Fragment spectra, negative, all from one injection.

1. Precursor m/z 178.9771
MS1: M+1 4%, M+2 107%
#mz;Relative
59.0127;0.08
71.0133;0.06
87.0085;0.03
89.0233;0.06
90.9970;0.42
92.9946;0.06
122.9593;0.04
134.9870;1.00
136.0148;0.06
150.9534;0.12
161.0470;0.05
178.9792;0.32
Neutral losses: CO2 to 134.9870. Observed at 146 s. Collision energy 40.

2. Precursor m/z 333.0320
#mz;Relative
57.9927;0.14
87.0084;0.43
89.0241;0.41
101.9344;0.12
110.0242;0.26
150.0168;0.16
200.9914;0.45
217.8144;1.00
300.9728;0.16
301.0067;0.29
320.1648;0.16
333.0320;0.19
Unassigned. The spectrum may be mixed. Observed at 147 s. Collision energy 40.

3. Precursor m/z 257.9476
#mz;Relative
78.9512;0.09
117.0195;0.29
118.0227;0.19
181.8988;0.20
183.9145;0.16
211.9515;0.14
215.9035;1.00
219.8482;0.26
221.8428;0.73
Reads as inorganic or metal-containing ion. Confidence 0.65. The spectrum may be mixed. Observed at 167 s. Collision energy 40.

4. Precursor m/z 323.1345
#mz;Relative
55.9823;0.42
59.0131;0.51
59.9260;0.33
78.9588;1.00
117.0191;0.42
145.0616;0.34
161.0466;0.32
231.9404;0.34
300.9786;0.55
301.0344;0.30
Tentative composition C13H23O9-. Some main peaks are unassigned, so the spectrum may be mixed. The spectrum may be mixed. Observed at 148 s. Collision energy 40.

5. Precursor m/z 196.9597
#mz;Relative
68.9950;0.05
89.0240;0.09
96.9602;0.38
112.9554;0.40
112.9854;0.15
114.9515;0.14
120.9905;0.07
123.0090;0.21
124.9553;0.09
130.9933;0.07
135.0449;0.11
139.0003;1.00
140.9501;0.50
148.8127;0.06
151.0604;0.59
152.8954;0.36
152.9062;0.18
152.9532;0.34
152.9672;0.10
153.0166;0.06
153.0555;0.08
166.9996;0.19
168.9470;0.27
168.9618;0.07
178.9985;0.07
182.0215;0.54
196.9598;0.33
Not annotated. The spectrum may be mixed. Observed at 171 s. Collision energy 40.

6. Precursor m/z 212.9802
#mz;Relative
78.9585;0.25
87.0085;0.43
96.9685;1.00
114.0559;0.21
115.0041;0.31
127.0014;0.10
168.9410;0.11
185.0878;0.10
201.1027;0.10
Unknown. The spectrum may be mixed. Observed at 156 s. Collision energy 40.

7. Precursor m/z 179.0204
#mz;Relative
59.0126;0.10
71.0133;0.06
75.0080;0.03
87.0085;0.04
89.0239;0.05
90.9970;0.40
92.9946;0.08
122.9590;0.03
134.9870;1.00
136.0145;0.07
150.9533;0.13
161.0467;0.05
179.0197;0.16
No annotation. The spectrum may be mixed. Observed at 152 s. Collision energy 40.

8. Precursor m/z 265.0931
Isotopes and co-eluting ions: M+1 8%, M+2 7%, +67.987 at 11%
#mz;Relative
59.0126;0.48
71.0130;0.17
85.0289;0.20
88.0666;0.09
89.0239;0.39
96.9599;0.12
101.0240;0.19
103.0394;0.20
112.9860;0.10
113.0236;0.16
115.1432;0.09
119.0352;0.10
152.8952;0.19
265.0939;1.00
Neutral losses: C6H10O4 to 119.0352, C6H10O5 to 103.0394, C6H12O6 to 85.0289. Observed at 144 s. Collision energy 40.

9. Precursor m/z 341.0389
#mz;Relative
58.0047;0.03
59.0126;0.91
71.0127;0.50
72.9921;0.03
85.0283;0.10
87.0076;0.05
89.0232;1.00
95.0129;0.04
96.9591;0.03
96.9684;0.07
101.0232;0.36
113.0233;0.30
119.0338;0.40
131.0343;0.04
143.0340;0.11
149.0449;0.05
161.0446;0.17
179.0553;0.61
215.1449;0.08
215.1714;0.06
Unassigned. The spectrum may be mixed. Observed at 148 s. Collision energy 40.

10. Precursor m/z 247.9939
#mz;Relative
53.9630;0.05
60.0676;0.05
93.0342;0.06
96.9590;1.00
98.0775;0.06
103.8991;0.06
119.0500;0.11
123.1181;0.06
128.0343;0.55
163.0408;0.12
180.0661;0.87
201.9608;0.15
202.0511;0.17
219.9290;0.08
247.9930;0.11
Unassigned. The spectrum may be mixed. Observed at 145 s. Collision energy 40.

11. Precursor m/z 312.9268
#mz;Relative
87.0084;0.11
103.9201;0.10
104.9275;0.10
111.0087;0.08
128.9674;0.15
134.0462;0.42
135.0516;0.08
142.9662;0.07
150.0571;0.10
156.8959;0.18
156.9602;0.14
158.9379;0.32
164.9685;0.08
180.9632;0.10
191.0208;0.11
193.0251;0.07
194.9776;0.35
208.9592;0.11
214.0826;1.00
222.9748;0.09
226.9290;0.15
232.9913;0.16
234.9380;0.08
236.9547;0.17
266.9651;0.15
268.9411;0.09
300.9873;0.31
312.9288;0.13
Reads as inorganic or metal-containing ion. Confidence 0.80. The spectrum may be mixed. Observed at 137 s. Collision energy 40.

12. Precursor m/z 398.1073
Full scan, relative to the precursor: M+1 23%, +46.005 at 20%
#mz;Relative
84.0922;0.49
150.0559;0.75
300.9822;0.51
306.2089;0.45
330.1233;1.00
Tentative composition C15H21NNaO10-. Another ion of the same compound would help confirm this. Some main peaks are unassigned, so the spectrum may be mixed. Observed at 147 s. Collision energy 40.

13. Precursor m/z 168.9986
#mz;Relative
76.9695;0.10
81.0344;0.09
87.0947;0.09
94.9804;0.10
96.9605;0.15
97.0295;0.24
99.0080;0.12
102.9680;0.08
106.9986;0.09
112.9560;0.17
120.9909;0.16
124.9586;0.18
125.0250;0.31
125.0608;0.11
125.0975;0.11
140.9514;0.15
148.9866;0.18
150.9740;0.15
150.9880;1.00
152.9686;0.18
Tentative composition C4H9O3S2-. The spectrum may be mixed. Observed at 171 s. Collision energy 40.

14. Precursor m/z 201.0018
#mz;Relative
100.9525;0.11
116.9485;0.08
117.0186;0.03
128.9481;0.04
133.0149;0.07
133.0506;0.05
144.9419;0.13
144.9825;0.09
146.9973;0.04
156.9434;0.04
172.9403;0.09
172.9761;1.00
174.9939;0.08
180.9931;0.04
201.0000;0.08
Reads as inorganic or metal-containing ion. Confidence 0.65. The spectrum may be mixed. Observed at 158 s. Collision energy 40.

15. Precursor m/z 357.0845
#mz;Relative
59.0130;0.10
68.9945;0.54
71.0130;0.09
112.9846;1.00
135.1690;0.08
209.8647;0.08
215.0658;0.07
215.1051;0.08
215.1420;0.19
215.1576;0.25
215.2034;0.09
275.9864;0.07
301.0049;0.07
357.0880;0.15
No confident match or formula. The spectrum may be mixed. Observed at 148 s. Collision energy 40.

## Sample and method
Organism: Triticum aestivum
Mass spectrometer: Thermo Q Exactive HF-X Orbitrap
Preparation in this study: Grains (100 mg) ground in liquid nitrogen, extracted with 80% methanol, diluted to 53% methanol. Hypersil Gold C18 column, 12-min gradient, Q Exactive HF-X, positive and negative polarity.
Sample: strain: Zhoumai 22; extract: 80% methanol; method: negative polarity, C18; material: grain; chromatography: Reversed phase; Thermo Hypersil GOLD C18 (100 x 2.1mm, 1.9um)
Title: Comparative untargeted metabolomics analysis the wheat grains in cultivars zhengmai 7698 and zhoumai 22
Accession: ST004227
